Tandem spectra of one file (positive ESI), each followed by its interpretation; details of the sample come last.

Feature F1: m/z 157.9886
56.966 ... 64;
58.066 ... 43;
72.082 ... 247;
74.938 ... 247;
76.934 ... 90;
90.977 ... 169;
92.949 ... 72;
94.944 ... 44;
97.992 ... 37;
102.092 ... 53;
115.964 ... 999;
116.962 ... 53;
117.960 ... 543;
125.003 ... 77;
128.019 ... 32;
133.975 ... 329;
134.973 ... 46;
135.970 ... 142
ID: Likely inorganic or metal-containing ion. tR 14.2 min.

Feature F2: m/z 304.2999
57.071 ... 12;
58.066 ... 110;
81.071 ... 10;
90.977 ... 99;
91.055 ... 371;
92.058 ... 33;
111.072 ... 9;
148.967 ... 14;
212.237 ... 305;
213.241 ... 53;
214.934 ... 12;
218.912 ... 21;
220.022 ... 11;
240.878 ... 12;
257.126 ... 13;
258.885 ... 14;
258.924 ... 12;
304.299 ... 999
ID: [M]+ of C21H38N; a weak lead is Benzododecinium, CCCCCCCCCCCC[N+](C)(C)Cc1ccccc1 or something close to it. This spectrum alone may not be enough to confirm it. tR 14.4 min.
Possible structures for C21H38N [M]+ (probability): Benzododecinium, CCCCCCCCCCCC[N+](C)(C)Cc1ccccc1, p=0.58; not listed, p=0.42
Peak assignments: 58.066 C3H8N+; 91.055 C7H7+; 212.237 C14H30N+ (C7H8 lost); 304.299 C21H38N+ (precursor)

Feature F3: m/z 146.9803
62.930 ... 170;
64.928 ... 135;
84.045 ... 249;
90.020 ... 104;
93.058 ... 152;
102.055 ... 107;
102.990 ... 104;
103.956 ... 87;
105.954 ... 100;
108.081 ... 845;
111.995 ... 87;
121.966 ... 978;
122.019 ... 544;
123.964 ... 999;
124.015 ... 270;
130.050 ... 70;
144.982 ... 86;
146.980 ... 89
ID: Mass differences fit CO2 to 102.990. Formula: undetermined. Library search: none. tR 14.4 min.

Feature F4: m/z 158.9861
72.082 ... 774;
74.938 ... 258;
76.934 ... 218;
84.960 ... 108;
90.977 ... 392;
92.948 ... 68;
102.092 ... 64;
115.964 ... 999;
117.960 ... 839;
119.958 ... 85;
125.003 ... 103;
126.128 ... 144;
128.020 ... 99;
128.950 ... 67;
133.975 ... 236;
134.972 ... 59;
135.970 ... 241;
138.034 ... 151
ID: Formula: undetermined. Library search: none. tR 14.4 min.

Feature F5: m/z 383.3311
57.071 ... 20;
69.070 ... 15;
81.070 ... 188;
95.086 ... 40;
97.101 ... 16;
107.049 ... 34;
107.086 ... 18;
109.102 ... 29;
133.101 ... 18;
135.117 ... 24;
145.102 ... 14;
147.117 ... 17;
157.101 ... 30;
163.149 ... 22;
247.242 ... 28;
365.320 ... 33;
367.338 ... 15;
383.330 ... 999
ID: Likely formula C27H42O ([M+H]+, ion C27H43O+). tR 14.3 min.
Possible structures (probability): 3,5-cholestadien-7-one, CC(C)CCCC(C)C1CCC2C3C(=O)C=C4C=CCCC4(C)C3CCC12C as [M+H]+, p=0.29; CC(C)CCCC(C)C1CCC2C3=CC=C4CC(=O)CCC4(C)C3CCC21C as [M+H]+, p=0.13; 7-Oxocholesterol, CC(C)CCCC(C)C1CCC2C3C(=O)C=C4CC(O)CCC4(C)C3CCC12C as [M+H-H2O]+, p=0.04; CC(C)CCCC(C)C1CCC2C3C(C=O)=C4C=CCCC4(C)C3CCC12C as [M+H]+, p=0.04; not listed, p=0.50
Peak assignments: 57.071 C4H9+; 69.070 C5H9+; 81.070 C6H9+; 95.086 C7H11+; 97.101 C7H13+; 107.049 C7H7O+; 107.086 C8H11+; 109.102 C8H13+; 133.101 C10H13+; 135.117 C10H15+; 145.102 C11H13+; 147.117 C11H15+; 157.101 C12H13+; 163.149 C12H19+; 247.242 C18H31+; 383.330 C27H43O+ (precursor)

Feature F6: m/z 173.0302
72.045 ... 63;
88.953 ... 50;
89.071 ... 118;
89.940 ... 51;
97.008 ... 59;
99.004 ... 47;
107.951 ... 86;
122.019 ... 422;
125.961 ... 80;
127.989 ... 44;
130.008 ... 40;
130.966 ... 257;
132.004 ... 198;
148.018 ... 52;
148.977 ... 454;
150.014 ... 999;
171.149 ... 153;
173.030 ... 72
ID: Formula: undetermined. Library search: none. tR 14.4 min.

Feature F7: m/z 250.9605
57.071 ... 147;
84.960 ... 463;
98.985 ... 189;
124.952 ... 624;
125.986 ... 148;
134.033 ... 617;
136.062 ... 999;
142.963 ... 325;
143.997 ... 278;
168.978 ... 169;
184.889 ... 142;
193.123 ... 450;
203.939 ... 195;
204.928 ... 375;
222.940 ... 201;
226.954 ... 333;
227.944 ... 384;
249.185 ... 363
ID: Likely inorganic or metal-containing ion. tR 14.2 min.

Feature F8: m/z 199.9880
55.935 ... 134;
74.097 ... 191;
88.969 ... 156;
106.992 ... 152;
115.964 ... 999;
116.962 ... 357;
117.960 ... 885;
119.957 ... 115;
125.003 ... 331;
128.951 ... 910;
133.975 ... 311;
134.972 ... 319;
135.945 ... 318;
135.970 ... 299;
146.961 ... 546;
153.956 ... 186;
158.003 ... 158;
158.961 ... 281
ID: Likely inorganic or metal-containing ion. tR 14.3 min.

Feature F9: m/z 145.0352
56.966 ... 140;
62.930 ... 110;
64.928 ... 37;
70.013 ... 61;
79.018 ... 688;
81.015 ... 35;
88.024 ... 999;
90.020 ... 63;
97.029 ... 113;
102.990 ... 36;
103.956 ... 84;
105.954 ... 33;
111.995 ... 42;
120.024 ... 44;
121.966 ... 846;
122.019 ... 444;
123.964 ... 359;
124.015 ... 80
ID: Formula: undetermined. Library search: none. tR 14.4 min.

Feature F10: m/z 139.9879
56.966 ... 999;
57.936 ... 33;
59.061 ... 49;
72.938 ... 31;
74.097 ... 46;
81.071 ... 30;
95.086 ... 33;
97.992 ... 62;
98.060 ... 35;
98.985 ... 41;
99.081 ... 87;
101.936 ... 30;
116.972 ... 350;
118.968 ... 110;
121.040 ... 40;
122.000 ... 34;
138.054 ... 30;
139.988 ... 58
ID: Likely inorganic or metal-containing ion. tR 14.3 min.

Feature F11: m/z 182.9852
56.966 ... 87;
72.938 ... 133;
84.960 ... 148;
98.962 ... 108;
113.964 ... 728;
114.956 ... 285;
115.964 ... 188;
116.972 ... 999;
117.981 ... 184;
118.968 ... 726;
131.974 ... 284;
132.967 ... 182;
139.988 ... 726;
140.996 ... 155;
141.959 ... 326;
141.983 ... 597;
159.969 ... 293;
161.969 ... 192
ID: Likely inorganic or metal-containing ion. tR 14.2 min.

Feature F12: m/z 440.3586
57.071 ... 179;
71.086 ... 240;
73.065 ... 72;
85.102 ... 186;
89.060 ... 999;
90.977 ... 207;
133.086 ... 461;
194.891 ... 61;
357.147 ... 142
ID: [M+NH4]+ of C22H46O7; a weak lead is CCCCCCCCCCOCCOCCOCCOCCOCCOCCO or something close to it. Likely class: Organooxygen compounds. tR 14.5 min.
Possible structures for C22H46O7 [M+NH4]+ (probability): CCCCCCCCCCOCCOCCOCCOCCOCCOCCO, p=0.60; CC(C)CCCCCCCOCCOCCOCCOCCOCCOCCO, p=0.06; not listed, p=0.34
Peak assignments: 57.071 C4H9+; 71.086 C5H11+; 73.065 C4H9O+; 85.102 C6H13+; 89.060 C4H9O2+; 133.086 C6H13O3+

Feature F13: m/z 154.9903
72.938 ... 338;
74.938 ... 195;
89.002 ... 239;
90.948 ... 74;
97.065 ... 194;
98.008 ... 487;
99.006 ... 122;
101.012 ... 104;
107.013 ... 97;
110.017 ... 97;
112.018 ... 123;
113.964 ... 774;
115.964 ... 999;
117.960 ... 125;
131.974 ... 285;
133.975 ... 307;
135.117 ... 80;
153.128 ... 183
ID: Likely inorganic or metal-containing ion. tR 14.3 min.

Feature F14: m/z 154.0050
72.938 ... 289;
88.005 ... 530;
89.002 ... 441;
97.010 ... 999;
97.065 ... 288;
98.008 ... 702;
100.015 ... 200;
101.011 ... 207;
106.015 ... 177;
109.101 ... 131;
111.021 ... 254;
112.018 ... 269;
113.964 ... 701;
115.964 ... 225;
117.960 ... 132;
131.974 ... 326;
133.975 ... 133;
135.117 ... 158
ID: Formula: undetermined. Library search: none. tR 14.5 min.

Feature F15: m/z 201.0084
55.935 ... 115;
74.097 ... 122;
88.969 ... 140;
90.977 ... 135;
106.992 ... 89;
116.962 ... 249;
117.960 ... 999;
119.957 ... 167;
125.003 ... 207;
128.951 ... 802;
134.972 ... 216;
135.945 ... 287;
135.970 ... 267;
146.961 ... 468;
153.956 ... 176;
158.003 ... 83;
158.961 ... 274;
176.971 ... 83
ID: Likely inorganic or metal-containing ion. tR 14.3 min.

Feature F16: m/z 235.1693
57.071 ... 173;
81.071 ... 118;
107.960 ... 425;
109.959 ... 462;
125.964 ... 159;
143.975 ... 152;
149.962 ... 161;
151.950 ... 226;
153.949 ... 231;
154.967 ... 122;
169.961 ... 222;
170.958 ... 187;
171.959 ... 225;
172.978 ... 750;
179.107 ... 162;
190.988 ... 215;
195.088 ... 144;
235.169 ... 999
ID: Best ion formula, uncertain: C15H23O2+. This spectrum alone may not be enough to confirm it. Some main peaks are unassigned, so the spectrum may be mixed. tR 14.5 min.

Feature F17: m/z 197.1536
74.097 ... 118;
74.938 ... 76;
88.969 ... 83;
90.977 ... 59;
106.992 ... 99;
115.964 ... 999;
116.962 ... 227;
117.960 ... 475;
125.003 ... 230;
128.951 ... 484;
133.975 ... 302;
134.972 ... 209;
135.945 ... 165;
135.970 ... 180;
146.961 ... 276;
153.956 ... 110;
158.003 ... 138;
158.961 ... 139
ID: Best ion formula, uncertain: C12H21O2+. This spectrum alone may not be enough to confirm it. Some main peaks are unassigned, so the spectrum may be mixed. tR 14.2 min.

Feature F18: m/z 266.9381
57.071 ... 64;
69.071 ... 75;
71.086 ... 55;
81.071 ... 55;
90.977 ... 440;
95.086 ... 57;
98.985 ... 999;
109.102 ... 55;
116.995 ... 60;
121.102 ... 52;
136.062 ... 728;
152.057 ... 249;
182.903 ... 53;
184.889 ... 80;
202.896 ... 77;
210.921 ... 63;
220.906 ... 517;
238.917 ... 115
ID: Formula: undetermined. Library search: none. tR 14.3 min.

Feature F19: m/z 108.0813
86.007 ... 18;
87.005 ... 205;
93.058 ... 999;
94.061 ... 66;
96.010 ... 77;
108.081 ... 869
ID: Likely N-Methylaniline, CNc1ccccc1 or a close isomer (C7H9N, [M+H]+). Likely class: Organonitrogen compounds. tR 14.4 min.
Possible structures for C7H9N [M+H]+ (probability): N-Methylaniline, CNc1ccccc1, p=0.29; not listed, p=0.71
Peak assignments: 93.058 C6H7N+•; 108.081 C7H10N+ (precursor)

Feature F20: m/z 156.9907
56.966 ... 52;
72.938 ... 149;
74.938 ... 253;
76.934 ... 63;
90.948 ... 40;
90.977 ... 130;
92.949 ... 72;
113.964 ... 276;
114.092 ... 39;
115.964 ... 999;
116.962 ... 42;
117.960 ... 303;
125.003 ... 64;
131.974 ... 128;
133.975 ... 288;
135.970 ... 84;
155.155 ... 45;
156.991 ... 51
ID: Likely inorganic or metal-containing ion. tR 14.5 min.

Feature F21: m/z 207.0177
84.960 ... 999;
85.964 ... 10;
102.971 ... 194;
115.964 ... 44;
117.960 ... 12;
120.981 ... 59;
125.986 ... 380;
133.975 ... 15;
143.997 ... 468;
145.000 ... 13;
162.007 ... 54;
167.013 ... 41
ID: Likely inorganic or metal-containing ion. tR 14.4 min.

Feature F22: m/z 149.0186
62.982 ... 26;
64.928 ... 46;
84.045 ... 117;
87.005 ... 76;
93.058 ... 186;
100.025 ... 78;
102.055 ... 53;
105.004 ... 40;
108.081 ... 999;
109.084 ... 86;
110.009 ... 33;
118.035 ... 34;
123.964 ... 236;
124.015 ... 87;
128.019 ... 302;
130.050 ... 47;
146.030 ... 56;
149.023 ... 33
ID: Formula: undetermined. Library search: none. tR 14.5 min.

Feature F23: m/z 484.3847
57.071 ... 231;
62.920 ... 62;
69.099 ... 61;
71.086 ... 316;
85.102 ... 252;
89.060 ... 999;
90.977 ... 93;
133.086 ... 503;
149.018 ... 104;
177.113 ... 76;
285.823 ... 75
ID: [M+NH4]+ of C24H50O8; a weak lead is CCCCCCCCCCOCCOCCOCCOCCOCCOCCOCCO or something close to it. tR 14.5 min.
Possible structures for C24H50O8 [M+NH4]+ (probability): CCCCCCCCCCOCCOCCOCCOCCOCCOCCOCCO, p=0.69; not listed, p=0.31
Peak assignments: 57.071 C4H9+; 71.086 C5H11+; 85.102 C6H13+; 89.060 C4H9O2+; 133.086 C6H13O3+; 177.113 C8H17O4+

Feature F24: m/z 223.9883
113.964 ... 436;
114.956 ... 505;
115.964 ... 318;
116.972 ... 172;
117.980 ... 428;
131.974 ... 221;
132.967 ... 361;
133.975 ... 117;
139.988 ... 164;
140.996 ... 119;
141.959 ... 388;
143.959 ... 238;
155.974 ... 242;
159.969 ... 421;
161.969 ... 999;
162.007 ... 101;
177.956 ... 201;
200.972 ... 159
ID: Likely inorganic or metal-containing ion. tR 14.5 min.

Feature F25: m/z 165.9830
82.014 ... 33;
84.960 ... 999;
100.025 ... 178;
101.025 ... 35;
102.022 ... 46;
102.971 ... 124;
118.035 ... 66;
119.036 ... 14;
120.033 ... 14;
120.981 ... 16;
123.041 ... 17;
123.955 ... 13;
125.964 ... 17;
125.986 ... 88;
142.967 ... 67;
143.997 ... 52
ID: Likely inorganic or metal-containing ion. tR 14.5 min.

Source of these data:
Organism: Streptomyces nojiriensis
Acquired on: Q Exactive HF
Study design: Test upload of LC-MS data from Streptomyces nojiriensis, strain JCM3382, with three runs that appear to be replicates.
This injection: strain: JCM3382
Dataset: Test upload 20210730 test Data set
Accession: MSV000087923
